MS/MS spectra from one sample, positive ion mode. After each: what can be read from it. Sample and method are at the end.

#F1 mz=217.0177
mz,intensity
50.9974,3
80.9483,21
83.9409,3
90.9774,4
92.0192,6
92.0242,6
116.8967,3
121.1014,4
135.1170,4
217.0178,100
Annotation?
Likely inorganic or metal-containing ion. This scan alone may not settle the call. Elutes at 1142 s.

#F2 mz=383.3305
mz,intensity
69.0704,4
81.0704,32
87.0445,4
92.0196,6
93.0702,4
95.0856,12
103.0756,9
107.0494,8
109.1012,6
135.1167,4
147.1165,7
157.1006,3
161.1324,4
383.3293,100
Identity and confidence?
Formula candidates: C27H43O+, score 0.73. If C27H43O+: fragment formulas: 161.1324 C12H17+, 157.1006 C12H13+, 147.1165 C11H15+, 135.1167 C10H15+, 109.1012 C8H13+, 107.0494 C7H7O+, 95.0856 C7H11+, 93.0702 C7H9+, 81.0704 C6H9+, 69.0704 C5H9+. Elutes at 1143 s.

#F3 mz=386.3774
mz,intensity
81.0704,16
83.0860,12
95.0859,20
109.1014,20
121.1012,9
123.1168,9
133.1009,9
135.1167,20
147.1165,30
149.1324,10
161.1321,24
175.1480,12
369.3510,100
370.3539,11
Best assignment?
Composition C27H48N+; not identified further. Class: Steroids and steroid derivatives. Elutes at 1144 s.
Assigned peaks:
m/z 81.0704 C6H9+
m/z 83.0860 C6H11+
m/z 95.0859 C7H11+
m/z 109.1014 C8H13+
m/z 121.1012 C9H13+
m/z 123.1168 C9H15+
m/z 133.1009 C10H13+
m/z 135.1167 C10H15+
m/z 147.1165 C11H15+
m/z 149.1324 C11H17+
m/z 161.1321 C12H17+
m/z 175.1480 C13H19+

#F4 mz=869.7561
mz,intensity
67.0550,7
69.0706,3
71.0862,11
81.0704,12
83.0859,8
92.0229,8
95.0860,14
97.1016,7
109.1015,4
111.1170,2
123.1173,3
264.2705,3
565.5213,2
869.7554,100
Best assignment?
Tentative composition C54H102NaO6+. Elutes at 1141 s.
Assigned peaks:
m/z 67.0550 C5H7+
m/z 69.0706 C5H9+
m/z 71.0862 C5H11+
m/z 81.0704 C6H9+
m/z 83.0859 C6H11+
m/z 95.0860 C7H11+
m/z 97.1016 C7H13+
m/z 109.1015 C8H13+
m/z 111.1170 C8H15+
m/z 123.1173 C9H15+
m/z 565.5213 C36H69O4+
m/z 869.7554 C54H102NaO6+ precursor

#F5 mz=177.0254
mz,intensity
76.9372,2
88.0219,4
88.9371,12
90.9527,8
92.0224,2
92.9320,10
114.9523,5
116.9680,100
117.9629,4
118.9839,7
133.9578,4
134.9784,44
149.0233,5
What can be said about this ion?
Likely inorganic or metal-containing ion. Elutes at 1138 s.

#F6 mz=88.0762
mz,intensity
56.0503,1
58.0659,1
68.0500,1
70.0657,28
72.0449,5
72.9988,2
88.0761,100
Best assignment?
Composition C4H10NO+; not identified further. Elutes at 1140 s.
Assigned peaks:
m/z 70.0657 C4H8N+ (H2O lost)
m/z 72.0449 C3H6NO+ (CH4 lost)
m/z 88.0761 C4H10NO+ precursor
Candidates, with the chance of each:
Diethanolamine, OCCNCCO as [M+H-H2O]+ (0.28)
1,2-dimethylaziridin-2-ol, CN1CC1(C)O as [M+H]+ (0.05)
2-(1-Aziridinyl)ethanol, OCCN1CC1 as [M+H]+ (0.04)
none of these (0.63)

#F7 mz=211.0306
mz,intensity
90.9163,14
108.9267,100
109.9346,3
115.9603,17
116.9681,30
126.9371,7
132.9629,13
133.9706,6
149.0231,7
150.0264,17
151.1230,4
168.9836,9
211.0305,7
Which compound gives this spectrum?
Likely inorganic or metal-containing ion. Elutes at 1138 s.

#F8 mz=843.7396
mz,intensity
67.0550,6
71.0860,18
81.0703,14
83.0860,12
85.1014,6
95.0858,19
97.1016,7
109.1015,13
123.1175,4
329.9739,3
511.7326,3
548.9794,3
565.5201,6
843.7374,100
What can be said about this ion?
Fragments with one fitting formula: 123.1175 C9H15+, 109.1015 C8H13+, 97.1016 C7H13+, 95.0858 C7H11+, 85.1014 C6H13+, 83.0860 C6H11+, 81.0703 C6H9+, 71.0860 C5H11+. Elutes at 1142 s.

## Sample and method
Instrument: Q-Exactive MS
Study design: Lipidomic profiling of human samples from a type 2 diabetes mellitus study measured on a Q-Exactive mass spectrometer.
Run type: pooled QC
Project: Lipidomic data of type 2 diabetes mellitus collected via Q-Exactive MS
